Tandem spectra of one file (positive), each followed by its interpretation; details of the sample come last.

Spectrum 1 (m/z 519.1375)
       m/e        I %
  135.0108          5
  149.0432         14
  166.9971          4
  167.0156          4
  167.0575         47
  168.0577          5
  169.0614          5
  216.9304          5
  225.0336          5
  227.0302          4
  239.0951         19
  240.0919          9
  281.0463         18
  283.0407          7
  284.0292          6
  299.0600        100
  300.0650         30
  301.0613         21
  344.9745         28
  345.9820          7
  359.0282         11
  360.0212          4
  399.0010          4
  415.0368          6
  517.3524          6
Likely siloxane background ion. Estimated probability 0.95. RT 560 s.

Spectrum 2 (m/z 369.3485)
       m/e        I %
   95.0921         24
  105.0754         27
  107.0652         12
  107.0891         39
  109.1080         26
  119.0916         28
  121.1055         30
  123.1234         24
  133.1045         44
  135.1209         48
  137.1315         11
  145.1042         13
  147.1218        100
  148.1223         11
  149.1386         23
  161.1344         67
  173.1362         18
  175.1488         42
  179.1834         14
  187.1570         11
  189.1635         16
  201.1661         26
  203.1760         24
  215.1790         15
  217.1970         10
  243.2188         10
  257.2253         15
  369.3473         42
Ion formula probably C27H45+. Some main peaks are unassigned, so the spectrum may be mixed. RT 551 s.

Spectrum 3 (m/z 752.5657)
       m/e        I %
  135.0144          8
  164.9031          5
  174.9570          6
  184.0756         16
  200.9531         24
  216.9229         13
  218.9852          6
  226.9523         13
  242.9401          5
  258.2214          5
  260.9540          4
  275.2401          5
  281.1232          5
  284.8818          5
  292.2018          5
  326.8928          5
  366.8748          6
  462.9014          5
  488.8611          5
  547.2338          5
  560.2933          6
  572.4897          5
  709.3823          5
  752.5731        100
Ion formula probably C42H79N3O6P+. This ion alone may not settle the call. RT 519 s.

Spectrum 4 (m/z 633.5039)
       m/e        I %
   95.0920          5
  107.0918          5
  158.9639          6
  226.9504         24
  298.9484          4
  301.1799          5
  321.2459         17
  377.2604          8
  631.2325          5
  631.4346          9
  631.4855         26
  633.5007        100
Ion formula C37H70NaO6+; adduct and structure open. This scan alone may not settle the call. RT 551 s.

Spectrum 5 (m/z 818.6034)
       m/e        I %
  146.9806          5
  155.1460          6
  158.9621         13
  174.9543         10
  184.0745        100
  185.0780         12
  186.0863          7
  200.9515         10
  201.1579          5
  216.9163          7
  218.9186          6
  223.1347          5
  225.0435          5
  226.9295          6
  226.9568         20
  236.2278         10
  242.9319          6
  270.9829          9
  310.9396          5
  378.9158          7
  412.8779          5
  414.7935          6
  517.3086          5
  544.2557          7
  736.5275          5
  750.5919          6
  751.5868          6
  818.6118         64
C48H85NO7P+; most likely C48H84NO7P as [M+H]+. No structure assigned. Class: Glycerophospholipids. Estimated probability 0.74. RT 545 s.
Peak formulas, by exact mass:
  818.6118 C48H85NO7P+ (precursor)
  736.5275 C42H75NO7P+
  517.3086 C30H46O5P+

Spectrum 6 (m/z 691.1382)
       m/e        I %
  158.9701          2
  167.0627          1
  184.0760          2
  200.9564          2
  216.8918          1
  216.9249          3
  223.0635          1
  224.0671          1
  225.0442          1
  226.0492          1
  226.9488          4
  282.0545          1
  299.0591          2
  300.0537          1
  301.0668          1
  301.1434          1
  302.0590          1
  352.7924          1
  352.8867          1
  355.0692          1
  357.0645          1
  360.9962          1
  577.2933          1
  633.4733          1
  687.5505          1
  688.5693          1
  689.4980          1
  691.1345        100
Likely inorganic or metal-containing ion. This scan alone may not settle the call. Estimated probability 0.78. RT 546 s.

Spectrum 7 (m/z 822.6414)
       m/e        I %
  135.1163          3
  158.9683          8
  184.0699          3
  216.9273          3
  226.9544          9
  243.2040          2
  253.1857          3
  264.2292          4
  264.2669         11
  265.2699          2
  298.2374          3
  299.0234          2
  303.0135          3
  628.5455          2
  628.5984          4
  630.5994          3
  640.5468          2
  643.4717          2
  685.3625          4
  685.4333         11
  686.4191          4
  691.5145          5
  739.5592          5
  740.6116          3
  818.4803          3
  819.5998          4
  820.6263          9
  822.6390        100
Ion formula probably C46H89NNaO9+. This scan alone may not settle the call. RT 600 s.

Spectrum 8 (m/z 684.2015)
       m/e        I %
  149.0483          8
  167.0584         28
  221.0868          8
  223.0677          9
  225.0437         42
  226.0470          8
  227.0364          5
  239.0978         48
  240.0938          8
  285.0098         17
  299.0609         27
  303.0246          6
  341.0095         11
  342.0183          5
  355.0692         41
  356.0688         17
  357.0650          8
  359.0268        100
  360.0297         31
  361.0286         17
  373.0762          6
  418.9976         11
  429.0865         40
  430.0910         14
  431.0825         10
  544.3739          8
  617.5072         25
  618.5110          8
Likely siloxane background ion. Estimated probability 0.95. RT 615 s.

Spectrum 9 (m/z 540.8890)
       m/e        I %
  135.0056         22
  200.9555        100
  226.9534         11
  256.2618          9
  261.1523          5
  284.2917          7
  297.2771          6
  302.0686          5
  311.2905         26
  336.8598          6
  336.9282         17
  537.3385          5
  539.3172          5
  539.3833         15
Likely inorganic or metal-containing ion. Estimated probability 0.80. RT 581 s.

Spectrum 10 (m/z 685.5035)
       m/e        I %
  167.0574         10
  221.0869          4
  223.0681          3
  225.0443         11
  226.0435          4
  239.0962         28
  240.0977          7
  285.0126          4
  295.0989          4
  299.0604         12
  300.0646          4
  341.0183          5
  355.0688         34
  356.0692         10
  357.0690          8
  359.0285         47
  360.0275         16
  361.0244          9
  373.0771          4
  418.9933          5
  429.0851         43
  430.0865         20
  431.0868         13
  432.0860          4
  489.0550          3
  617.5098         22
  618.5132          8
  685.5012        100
Likely siloxane background ion. Estimated probability 0.95. RT 620 s.

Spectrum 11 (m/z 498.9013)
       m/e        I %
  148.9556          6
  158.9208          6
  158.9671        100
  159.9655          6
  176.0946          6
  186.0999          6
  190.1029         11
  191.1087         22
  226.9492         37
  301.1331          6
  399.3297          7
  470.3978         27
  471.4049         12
Likely inorganic or metal-containing ion. This scan alone may not settle the call. Estimated probability 0.78. RT 547 s.

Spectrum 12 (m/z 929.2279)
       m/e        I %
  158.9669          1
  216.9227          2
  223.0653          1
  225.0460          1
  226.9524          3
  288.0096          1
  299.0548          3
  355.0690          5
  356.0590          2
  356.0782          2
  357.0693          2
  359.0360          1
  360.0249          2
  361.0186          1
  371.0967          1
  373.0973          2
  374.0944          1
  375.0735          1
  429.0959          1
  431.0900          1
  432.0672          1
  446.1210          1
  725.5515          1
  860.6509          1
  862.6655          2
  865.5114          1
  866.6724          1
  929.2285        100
Likely siloxane background ion. This scan alone may not settle the call. Estimated probability 0.93. RT 582 s.

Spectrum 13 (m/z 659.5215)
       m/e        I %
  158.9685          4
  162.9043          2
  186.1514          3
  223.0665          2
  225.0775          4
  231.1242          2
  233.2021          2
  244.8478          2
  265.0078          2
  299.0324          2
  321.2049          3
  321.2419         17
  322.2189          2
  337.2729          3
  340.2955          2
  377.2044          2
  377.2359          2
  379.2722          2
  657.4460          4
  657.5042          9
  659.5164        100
Ion formula C39H72NaO6+; adduct and structure open. This scan alone may not settle the call. RT 551 s.

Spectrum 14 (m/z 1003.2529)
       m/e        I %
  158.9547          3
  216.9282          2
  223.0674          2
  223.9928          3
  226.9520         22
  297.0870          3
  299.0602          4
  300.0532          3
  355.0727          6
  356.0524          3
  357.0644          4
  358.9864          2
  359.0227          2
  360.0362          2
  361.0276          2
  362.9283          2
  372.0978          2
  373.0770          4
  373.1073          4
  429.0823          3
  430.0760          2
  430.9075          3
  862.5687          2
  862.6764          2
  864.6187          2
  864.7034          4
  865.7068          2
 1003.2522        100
Likely siloxane background ion. This scan alone may not settle the call. Estimated probability 0.93. RT 613 s.

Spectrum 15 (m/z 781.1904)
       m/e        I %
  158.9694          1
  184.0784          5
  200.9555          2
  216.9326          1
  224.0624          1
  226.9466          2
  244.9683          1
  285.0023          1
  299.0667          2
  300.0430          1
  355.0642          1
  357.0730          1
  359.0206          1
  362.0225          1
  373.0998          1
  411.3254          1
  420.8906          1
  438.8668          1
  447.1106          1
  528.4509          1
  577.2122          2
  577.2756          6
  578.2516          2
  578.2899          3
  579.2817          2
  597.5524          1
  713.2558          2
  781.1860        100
Likely siloxane background ion. This scan alone may not settle the call. Estimated probability 0.93. RT 534 s.

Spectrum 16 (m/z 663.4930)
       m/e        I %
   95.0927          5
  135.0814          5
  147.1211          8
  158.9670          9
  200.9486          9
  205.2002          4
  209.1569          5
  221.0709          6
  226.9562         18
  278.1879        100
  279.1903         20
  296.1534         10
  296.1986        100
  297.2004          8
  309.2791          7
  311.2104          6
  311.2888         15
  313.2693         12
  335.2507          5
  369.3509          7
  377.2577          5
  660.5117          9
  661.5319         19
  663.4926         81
Ion formula probably C36H72O8P+. This scan alone may not settle the call. Estimated probability 0.70. RT 576 s.
Peak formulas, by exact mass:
  663.4926 C36H72O8P+ (precursor)
  309.2791 C20H37O2+
  135.0814 C9H11O+

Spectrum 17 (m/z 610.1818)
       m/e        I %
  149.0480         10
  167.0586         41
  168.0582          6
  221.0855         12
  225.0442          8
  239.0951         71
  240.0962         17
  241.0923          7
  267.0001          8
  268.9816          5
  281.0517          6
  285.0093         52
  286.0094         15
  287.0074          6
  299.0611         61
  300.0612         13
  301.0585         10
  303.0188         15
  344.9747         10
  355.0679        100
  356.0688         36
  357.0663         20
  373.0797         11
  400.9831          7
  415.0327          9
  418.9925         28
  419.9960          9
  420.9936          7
Likely siloxane background ion. This scan alone may not settle the call. Estimated probability 0.93. RT 585 s.

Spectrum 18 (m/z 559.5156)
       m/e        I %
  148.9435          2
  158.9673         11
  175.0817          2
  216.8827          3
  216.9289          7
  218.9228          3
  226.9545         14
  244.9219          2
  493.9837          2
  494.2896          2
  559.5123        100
Likely inorganic or metal-containing ion. This scan alone may not settle the call. Estimated probability 0.78. RT 589 s.

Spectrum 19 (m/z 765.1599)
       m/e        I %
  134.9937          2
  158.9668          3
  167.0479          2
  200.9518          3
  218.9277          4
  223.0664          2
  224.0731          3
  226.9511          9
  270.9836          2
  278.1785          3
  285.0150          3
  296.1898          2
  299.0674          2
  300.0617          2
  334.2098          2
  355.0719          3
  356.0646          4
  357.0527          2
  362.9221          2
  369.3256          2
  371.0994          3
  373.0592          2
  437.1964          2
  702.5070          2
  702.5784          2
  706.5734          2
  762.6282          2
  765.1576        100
Likely siloxane background ion. This scan alone may not settle the call. Estimated probability 0.93. RT 571 s.

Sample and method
Source given for the study: animalia
Acquired on: maXis
Preparation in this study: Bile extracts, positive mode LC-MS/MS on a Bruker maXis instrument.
Method: positive mode LC-MS/MS, maXis
Material: bile
Project: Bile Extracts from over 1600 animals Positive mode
Tags: Bile Acids, Animals, Bile Salts
MassIVE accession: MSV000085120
